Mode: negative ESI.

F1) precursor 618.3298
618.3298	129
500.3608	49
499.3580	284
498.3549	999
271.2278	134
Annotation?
Best ion formula, uncertain: C34H44N5O6-. A better scan would help confirm this. Some main peaks are unassigned, so the spectrum may be mixed.
